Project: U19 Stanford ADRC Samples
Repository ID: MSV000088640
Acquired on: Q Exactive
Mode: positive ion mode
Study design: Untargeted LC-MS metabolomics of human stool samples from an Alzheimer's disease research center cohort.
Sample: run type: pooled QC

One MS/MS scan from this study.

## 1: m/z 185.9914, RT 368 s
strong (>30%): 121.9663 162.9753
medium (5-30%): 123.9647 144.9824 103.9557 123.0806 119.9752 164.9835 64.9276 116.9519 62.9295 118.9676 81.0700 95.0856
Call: Reads as inorganic or metal-containing ion.
